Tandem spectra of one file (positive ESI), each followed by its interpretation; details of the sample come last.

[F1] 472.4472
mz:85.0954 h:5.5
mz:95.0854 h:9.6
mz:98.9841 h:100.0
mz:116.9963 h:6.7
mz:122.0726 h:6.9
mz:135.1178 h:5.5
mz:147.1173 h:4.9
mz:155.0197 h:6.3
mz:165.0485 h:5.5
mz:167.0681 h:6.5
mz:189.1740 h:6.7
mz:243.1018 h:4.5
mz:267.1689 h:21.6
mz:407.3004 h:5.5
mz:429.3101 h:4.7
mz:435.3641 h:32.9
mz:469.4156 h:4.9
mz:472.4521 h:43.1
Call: Fragments with one fitting formula: 135.1178 C10H15+, 95.0854 C7H11+. Retention 546 s.

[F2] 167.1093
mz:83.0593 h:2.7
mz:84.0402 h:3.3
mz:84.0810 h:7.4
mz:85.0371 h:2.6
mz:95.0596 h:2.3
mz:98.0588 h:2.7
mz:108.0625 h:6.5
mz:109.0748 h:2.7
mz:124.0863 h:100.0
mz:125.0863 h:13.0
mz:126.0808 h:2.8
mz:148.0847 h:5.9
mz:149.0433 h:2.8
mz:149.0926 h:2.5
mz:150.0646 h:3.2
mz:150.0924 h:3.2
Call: Not annotated. Retention 593 s.

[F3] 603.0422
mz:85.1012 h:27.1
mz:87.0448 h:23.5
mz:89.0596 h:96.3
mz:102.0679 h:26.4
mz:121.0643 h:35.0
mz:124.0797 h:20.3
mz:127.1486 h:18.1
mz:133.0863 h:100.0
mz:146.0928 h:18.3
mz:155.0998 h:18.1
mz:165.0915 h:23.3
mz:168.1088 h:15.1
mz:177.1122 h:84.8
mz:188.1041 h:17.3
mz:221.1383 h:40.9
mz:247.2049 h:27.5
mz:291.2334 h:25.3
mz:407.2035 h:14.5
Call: Fragments with one fitting formula: 127.1486 C9H19+, 89.0596 C4H9O2+, 87.0448 C4H7O2+, 85.1012 C6H13+. Often a marker: 89.0596 (polyethylene glycol unit); isomers are possible. Retention 374 s.

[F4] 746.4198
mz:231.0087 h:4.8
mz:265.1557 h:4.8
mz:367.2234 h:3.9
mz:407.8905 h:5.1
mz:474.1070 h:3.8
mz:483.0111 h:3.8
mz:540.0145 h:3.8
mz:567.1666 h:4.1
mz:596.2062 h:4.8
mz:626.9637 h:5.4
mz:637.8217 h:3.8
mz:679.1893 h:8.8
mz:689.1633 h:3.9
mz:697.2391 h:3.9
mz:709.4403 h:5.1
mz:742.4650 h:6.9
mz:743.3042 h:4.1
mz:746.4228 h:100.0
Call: Best ion formula, uncertain: C31H65NNaO17+. This ion alone may not settle the call. Retention 201 s.

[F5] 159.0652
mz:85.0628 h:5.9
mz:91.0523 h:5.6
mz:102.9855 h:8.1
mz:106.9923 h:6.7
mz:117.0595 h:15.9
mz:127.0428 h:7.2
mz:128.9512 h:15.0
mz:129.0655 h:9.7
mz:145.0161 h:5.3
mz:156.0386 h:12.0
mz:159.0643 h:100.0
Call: Best ion formula, uncertain: C7H11O4+. Possibly formed in the source. Retention 189 s.

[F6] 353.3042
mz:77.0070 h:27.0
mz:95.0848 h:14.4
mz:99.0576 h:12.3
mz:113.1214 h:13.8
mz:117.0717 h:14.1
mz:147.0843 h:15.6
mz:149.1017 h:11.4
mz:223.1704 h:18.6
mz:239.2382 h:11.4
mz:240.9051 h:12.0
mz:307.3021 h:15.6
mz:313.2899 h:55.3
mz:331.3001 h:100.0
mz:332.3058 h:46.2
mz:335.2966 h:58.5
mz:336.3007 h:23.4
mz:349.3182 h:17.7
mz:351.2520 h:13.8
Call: Best ion formula, uncertain: C22H41O3+. Some main peaks are unassigned, so the spectrum may be mixed. Retention 451 s.

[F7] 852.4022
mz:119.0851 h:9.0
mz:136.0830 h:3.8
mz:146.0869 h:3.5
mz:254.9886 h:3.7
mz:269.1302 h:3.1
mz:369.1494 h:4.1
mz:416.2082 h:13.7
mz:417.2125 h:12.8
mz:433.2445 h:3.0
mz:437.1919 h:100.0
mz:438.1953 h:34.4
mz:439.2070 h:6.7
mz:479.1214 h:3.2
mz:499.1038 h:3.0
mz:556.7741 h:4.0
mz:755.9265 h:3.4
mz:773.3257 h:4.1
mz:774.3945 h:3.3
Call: Best ion formula, uncertain: C48H60NaO12+. The selected precursor is its M+1 isotope peak. Estimated probability 0.65. Retention 319 s.

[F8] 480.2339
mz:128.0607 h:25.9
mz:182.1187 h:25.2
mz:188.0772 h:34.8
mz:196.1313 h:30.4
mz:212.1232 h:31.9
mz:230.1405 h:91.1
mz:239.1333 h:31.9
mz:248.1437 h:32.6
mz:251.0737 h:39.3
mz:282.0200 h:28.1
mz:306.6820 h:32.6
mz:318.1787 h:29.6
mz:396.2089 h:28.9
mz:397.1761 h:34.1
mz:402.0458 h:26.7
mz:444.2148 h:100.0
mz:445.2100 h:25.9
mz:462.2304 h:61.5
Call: Composition C23H34N3O8+; not identified further. This scan alone may not settle the call. Retention 172 s.

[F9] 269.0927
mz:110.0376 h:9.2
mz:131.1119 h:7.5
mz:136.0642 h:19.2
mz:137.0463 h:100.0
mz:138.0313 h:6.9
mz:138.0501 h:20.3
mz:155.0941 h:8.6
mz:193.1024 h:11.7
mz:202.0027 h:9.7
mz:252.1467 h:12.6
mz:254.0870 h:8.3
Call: Formula candidates: C15H13N2O3+, score 0.31. Retention 56 s.

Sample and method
Source: Homo sapiens
MS platform: maXis
Study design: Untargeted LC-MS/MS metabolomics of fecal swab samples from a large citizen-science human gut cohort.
Material: feces
Extract: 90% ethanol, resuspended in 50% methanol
Clinical group: unhealthy (not otherwise specified)
Title: AmericanGut3K dataset
Repository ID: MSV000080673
